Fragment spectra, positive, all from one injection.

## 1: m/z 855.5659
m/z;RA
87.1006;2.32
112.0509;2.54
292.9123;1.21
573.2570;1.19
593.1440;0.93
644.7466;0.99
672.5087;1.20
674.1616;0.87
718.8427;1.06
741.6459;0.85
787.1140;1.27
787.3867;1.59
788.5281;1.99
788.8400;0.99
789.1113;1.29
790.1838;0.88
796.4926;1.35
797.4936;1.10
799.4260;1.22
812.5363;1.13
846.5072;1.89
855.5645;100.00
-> Tentative composition C41H84NaO16+. This ion alone may not settle the call. Retention time: 20.1 min.

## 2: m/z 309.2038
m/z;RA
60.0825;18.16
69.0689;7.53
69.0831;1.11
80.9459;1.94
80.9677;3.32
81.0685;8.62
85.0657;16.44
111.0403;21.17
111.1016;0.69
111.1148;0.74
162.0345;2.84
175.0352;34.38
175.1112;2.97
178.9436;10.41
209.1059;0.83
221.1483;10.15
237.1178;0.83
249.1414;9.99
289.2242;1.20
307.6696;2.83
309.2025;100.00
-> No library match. No confident formula. Small ions: 85.0657 C5H9O+, 69.0689 C5H9+. Retention time: 20.1 min.

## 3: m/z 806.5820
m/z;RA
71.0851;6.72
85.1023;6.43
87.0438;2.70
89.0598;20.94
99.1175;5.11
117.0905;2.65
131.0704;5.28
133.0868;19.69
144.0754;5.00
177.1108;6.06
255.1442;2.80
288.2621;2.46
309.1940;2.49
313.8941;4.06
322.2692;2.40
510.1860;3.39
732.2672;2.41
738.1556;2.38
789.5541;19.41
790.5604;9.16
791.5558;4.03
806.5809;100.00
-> Tentative composition C39H84NO15+. Estimated probability 0.62. Retention time: 20.1 min.
Peak formulas, by exact mass: 71.0851 C5H11+; 87.0438 C4H7O2+; 89.0598 C4H9O2+; 99.1175 C7H15+; 117.0905 C6H13O2+; 131.0704 C6H11O3+; 133.0868 C6H13O3+; 255.1442 C10H23O7+; 309.1940 C17H27NO4+•; 789.5541 C39H81O15+ (NH3 lost); 806.5809 C39H84NO15+ precursor
Possible structures for C39H80O15 [M+NH4]+ (probability): CCCCCCCCCCCOCCOCCOCCOCCOCCOCCOCCOCCOCCOCCOCCOCCOCCOCCO, p=20%; not listed, p=80%

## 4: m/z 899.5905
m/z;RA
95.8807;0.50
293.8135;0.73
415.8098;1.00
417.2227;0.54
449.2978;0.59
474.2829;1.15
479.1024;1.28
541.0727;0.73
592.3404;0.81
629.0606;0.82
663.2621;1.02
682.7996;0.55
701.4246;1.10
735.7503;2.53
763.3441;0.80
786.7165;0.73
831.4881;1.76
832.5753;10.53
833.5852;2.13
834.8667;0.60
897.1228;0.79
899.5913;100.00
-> Tentative composition C43H88NaO17+. This ion alone may not settle the call. Estimated probability 0.60. Retention time: 20.1 min.
Peak formulas, by exact mass: 474.2829 C24H42O9+•; 833.5852 C41H85O16+ (C2H3NaO lost); 899.5913 C43H88NaO17+ precursor

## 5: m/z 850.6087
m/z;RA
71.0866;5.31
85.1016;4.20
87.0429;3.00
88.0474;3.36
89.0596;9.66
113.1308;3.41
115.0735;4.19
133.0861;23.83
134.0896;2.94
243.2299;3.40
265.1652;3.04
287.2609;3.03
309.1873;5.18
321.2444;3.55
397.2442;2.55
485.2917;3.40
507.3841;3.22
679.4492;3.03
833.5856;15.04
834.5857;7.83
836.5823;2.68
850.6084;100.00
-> Tentative composition C41H88NO16+. Estimated probability 0.58. Retention time: 20.2 min.
Peak formulas, by exact mass: 85.1016 C6H13+; 89.0596 C4H9O2+; 133.0861 C6H13O3+; 265.1652 C12H25O6+; 287.2609 C20H33N+•; 321.2444 C23H31N+•; 397.2442 C18H37O9+; 833.5856 C41H85O16+ (NH3 lost); 850.6084 C41H88NO16+ precursor
Possible structures for C41H84O16 [M+NH4]+ (probability): CCCCCCCCCCCOCCOCCOCCOCCOCCOCCOCCOCCOCCOCCOCCOCCOCCOCCOCCO, p=20%; not listed, p=80%

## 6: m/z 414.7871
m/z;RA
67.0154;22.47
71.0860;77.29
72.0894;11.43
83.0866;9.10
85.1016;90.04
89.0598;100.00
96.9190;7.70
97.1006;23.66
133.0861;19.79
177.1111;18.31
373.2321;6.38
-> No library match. No confident formula. Small ions: 133.0861 C6H13O3+, 97.1006 C7H13+, 89.0598 C4H9O2+, 85.1016 C6H13+, 71.0860 C5H11+. Retention time: 20.2 min.

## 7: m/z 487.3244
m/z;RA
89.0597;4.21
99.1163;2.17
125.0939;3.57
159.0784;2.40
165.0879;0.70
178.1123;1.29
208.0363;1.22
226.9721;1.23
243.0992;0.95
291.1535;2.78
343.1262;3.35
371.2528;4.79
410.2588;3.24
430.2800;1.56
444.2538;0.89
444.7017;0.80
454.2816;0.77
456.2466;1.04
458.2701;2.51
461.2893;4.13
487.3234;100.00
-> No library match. No confident formula. Small ions: 99.1163 C7H15+, 89.0597 C4H9O2+. Retention time: 20.2 min.

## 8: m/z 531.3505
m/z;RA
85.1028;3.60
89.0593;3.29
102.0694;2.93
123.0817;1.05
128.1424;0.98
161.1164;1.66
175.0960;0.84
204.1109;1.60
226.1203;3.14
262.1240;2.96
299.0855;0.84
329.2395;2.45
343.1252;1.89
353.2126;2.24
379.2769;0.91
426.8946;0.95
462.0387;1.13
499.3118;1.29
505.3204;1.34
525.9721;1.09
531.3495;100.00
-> Tentative composition C26H52NaO9+. This ion alone may not settle the call. Retention time: 20.2 min.

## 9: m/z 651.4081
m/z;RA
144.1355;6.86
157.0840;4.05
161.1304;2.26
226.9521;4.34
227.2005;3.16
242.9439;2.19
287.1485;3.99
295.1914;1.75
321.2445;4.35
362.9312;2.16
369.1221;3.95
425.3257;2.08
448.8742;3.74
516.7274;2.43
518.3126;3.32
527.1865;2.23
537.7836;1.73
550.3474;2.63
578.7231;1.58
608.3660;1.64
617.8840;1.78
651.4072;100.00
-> Tentative composition C31H64KO11+. This ion alone may not settle the call. Retention time: 20.2 min.

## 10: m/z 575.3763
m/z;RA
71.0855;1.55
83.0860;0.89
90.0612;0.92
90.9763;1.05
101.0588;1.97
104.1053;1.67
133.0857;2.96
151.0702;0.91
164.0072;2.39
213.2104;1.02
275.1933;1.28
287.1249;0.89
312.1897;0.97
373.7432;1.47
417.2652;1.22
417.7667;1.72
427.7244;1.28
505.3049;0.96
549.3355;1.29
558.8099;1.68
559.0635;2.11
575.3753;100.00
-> Tentative composition C28H56NaO10+. This ion alone may not settle the call. Retention time: 20.2 min.

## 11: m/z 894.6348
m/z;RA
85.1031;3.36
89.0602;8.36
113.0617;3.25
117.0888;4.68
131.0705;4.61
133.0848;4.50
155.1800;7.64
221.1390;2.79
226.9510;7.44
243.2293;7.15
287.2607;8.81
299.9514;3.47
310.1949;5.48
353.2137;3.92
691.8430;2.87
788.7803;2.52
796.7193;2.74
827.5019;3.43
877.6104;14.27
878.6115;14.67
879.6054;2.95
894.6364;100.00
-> Ion formula C43H92NO17+; adduct and structure open. A better scan would help confirm this. Retention time: 20.2 min.

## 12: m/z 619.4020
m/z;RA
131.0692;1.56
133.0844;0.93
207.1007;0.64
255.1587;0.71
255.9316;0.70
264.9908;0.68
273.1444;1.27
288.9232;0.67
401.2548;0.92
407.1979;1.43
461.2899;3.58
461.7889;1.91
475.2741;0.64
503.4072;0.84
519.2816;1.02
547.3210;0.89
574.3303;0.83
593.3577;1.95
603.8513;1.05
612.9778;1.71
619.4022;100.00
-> Tentative composition C30H60NaO11+. This ion alone may not settle the call. Retention time: 20.3 min.

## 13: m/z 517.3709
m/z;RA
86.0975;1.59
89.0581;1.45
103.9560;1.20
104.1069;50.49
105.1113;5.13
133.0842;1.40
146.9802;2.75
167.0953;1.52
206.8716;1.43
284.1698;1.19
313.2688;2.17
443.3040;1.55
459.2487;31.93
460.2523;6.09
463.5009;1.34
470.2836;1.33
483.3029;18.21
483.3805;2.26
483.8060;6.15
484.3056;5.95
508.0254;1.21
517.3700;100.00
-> Tentative composition C26H54NaO8+. This ion alone may not settle the call. Much of the strong signal is not assigned to this ion. Retention time: 20.3 min.

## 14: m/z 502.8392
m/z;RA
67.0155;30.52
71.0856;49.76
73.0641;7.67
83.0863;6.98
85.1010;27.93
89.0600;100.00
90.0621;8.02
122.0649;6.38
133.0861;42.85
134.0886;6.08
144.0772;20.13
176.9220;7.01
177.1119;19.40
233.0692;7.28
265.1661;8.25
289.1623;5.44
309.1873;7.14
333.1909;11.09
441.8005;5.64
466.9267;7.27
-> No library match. No confident formula. Small ions: 133.0861 C6H13O3+, 89.0600 C4H9O2+, 85.1010 C6H13+, 83.0863 C6H11+, 71.0856 C5H11+. Retention time: 20.3 min.

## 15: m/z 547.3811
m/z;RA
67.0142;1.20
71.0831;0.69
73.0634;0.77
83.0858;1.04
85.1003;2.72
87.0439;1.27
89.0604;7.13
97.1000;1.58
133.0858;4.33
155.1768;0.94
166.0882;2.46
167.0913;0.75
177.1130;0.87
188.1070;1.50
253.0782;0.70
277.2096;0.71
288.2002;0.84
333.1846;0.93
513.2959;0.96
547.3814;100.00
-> Likely formula C27H56O9 ([M+Na]+, ion C27H56NaO9+). This ion alone may not settle the call. Estimated probability 0.85. Retention time: 20.3 min.
Peak formulas, by exact mass: 83.0858 C6H11+; 85.1003 C6H13+; 87.0439 C4H7O2+; 89.0604 C4H9O2+; 133.0858 C6H13O3+; 177.1130 C8H17O4+; 547.3814 C27H56NaO9+ precursor

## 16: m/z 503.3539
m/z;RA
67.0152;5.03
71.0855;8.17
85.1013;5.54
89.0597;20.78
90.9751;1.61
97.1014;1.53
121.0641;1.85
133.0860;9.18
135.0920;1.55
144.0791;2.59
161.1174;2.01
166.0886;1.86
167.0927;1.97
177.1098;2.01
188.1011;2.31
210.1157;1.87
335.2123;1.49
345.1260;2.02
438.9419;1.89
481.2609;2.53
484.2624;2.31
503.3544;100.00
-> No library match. No confident formula. Small ions: 161.1174 C8H17O3+, 135.0920 C8H11N2+, 133.0860 C6H13O3+, 97.1014 C7H13+, 89.0597 C4H9O2+, 85.1013 C6H13+, 71.0855 C5H11+. Retention time: 20.3 min.

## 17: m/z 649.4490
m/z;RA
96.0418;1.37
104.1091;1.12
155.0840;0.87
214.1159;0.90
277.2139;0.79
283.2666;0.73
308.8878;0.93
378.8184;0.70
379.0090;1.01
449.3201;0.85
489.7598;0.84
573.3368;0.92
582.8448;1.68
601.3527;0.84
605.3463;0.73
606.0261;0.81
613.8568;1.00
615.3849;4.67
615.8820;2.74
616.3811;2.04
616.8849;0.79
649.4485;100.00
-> Tentative composition C32H66NaO11+. This ion alone may not settle the call. Retention time: 20.3 min.

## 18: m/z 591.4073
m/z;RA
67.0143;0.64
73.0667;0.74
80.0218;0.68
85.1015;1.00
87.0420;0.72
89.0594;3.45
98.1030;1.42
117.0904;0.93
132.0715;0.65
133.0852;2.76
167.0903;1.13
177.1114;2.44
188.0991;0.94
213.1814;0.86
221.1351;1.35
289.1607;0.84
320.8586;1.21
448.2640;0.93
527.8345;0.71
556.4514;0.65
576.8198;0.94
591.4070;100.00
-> Tentative composition C29H60NaO10+. A better scan would help confirm this. Estimated probability 0.71. Retention time: 20.4 min.
Peak formulas, by exact mass: 85.1015 C6H13+; 89.0594 C4H9O2+; 117.0904 C6H13O2+; 133.0852 C6H13O3+; 167.0903 C6H15O5+; 177.1114 C8H17O4+; 289.1607 C12H26NaO6+; 591.4070 C29H60NaO10+ precursor
Possible structures for C29H60O10 [M+Na]+ (probability): CCCCCCCCCCCOCCOCCOCCOCCOCCOCCOCCOCCOCCO, p=24%; not listed, p=76%

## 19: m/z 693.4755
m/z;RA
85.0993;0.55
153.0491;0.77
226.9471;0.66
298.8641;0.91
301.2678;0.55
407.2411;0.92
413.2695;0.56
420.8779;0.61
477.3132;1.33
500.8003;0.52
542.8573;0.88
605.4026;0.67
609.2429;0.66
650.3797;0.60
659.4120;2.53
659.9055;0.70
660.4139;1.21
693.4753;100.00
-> Tentative composition C34H70NaO12+. This ion alone may not settle the call. Retention time: 20.4 min.

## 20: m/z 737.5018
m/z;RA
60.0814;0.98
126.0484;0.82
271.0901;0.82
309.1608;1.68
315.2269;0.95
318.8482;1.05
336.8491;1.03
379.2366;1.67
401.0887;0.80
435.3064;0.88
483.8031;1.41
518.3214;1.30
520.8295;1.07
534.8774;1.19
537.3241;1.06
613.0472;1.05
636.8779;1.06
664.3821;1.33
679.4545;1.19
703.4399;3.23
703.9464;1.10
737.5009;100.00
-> Tentative composition C36H74NaO13+. This ion alone may not settle the call. Retention time: 20.4 min.

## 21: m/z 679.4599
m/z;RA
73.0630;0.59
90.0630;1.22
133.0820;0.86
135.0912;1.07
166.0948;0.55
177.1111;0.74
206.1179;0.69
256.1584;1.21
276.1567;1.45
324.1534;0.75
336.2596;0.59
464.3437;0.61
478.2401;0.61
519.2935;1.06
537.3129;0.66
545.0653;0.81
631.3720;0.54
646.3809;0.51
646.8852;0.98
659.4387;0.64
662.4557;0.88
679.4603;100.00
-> Tentative composition C33H68NaO12+. This ion alone may not settle the call. Retention time: 20.4 min.

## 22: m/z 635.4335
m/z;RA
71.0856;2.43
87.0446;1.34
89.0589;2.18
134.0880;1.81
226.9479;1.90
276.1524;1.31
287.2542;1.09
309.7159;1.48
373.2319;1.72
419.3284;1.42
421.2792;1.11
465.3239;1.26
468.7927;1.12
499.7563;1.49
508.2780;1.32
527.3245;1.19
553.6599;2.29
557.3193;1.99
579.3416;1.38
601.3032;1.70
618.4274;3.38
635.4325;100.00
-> Ion formula C31H64NaO11+; adduct and structure open. This ion alone may not settle the call. Retention time: 20.4 min.

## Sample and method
Species: Homo sapiens
Instrument: 6540 Q-TOF LC/MS
Time: 16 h
Treatment: anti-CD3/CD28 antibodies
Material: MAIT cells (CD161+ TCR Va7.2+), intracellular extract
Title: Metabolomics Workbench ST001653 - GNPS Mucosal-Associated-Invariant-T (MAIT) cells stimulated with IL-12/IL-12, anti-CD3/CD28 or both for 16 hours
